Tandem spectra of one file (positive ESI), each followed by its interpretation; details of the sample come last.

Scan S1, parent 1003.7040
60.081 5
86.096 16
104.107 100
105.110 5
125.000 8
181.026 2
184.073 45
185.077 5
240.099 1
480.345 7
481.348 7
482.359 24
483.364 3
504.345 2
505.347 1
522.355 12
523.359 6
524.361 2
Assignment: By mass alone: 104.107 C5H14NO+, 86.096 C5H12N+. Possible markers: 104.107 (choline). It comes off at 436 s.

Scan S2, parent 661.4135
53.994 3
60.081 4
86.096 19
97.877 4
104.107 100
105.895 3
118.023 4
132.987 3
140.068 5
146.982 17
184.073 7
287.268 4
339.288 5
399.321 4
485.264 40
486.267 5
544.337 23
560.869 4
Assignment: By mass alone: 104.107 C5H14NO+, 86.096 C5H12N+. Possible markers: 104.107 (choline). It comes off at 441 s.

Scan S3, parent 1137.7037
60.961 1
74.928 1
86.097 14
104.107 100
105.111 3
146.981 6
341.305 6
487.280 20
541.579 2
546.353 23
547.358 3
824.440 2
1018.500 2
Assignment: By mass alone: 104.107 C5H14NO+, 86.097 C5H12N+. Possible markers: 104.107 (choline). It comes off at 464 s.

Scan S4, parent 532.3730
60.081 2
86.097 23 C5H12N+
91.928 2
104.107 100 C5H14NO+
110.880 2
146.982 8 C2H5NaO4P+
302.696 2
354.378 2
360.274 3
370.182 2
402.066 2
473.301 53 C23H47NaO6P+ (C3H9N lost)
532.373 12 C26H56NNaO6P+ (precursor)
Assignment: Probably LPC O-18:0, C26H56NO6P, as [M+Na]+. It comes off at 472 s.

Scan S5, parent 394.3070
85.891 2
90.055 20 C3H8NO2+
91.927 2
111.009 2
114.066 2
132.077 100 C4H10N3O2+
237.827 2
326.711 2
370.365 2
394.306 24 C22H40N3O3+ (precursor)
Assignment: Tentative composition C22H40N3O3+. This scan alone may not settle the call. It comes off at 430 s.

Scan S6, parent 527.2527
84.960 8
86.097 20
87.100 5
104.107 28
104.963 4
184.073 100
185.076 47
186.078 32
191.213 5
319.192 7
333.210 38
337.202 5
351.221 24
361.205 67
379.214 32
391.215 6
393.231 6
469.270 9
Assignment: Precursor loses C6H8O6 to 351.221. By mass alone: 104.107 C5H14NO+, 86.097 C5H12N+. Possible markers: 104.107 (choline). It comes off at 452 s.

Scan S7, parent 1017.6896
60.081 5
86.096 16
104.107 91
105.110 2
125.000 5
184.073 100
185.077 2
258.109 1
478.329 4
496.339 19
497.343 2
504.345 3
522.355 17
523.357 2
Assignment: By mass alone: 104.107 C5H14NO+, 86.096 C5H12N+. Possible markers: 104.107 (choline). It comes off at 435 s.

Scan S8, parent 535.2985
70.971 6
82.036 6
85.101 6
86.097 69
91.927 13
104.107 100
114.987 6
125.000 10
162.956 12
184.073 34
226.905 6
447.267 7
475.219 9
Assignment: A weak lead: LPC 16:0, C24H50NO7P, [M+K]+. The selected precursor is its M+1 isotope peak. It comes off at 422 s.

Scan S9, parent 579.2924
67.055 23 C5H7+
69.070 9 C5H9+
79.054 4 C6H7+
81.070 35 C6H9+
83.086 4 C6H11+
93.070 13 C7H9+
95.085 35 C7H11+
97.101 5 C7H13+
98.984 53 H4O4P+
104.107 33
109.101 19 C8H13+
121.101 13 C9H13+
123.117 12 C9H15+
133.101 4 C10H13+
135.117 6 C10H15+
147.117 5 C11H15+
155.010 100 C3H8O5P+
184.073 13 C9H12O4+•
245.226 12 C18H29+
263.236 21 C18H31O+
317.062 5 C9H18O10P+
337.274 61 C21H37O3+
Assignment: Tentative composition C27H48O11P+. Class: Glycerophospholipids. It comes off at 411 s.

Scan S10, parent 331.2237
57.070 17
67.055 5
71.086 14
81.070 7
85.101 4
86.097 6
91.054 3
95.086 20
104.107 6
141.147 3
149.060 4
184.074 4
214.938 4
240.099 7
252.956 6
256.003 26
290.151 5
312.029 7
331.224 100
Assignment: By mass alone: 104.107 C5H14NO+, 95.086 C7H11+, 91.054 C7H7+, 86.097 C5H12N+, 85.101 C6H13+, 81.070 C6H9+, 71.086 C5H11+, 67.055 C5H7+, 57.070 C4H9+. Possible markers: 104.107 (choline). It comes off at 472 s.

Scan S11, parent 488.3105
104.992 27
116.840 7
176.993 43 C3H7NaO5P+
239.124 8
315.180 8
445.269 100 C21H43NaO6P+ (C2H5N lost)
446.272 11
Assignment: A weak lead: LPE O-18:1, C23H48NO6P, [M+Na]+. It comes off at 470 s.

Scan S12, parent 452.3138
56.928 4
67.054 8 C5H7+
69.070 7 C5H9+
81.070 23 C6H9+
83.085 7 C6H11+
84.081 5 C5H10N+
86.002 5
95.085 12 C7H11+
98.984 24 H4O4P+
109.101 7 C8H13+
123.118 5 C9H15+
137.132 8 C10H17+
155.011 51 C3H8O5P+
245.225 11 C18H29+
263.236 25
280.300 100 C19H38N+
281.303 9
298.310 49 C19H40NO+
337.273 35 C21H37O3+
434.301 12
452.310 13 C22H47NO6P+ (precursor)
Assignment: A weak lead: LPE O-17:1, C22H46NO6P, [M+H]+. It comes off at 451 s.

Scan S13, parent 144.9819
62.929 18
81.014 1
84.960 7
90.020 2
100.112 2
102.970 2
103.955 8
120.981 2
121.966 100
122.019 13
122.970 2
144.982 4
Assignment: Reads as inorganic or metal-containing ion. It comes off at 414 s.

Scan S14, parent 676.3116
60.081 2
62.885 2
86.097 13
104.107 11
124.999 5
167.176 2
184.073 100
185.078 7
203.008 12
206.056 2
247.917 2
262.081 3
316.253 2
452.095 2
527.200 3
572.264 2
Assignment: By mass alone: 104.107 C5H14NO+, 86.097 C5H12N+. It comes off at 467 s.

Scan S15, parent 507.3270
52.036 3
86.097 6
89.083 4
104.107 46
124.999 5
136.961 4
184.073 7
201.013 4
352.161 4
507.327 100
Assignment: By mass alone: 104.107 C5H14NO+, 86.097 C5H12N+. Possible markers: 104.107 (choline). It comes off at 469 s.

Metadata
Organism: Homo sapiens
Instrument: Q Exactive
Extract: 80% ethanol
Material: serum (NIST SRM 1950)
Method: Kinetex 2.6 um C18
Dose: dilution factor 1
Title: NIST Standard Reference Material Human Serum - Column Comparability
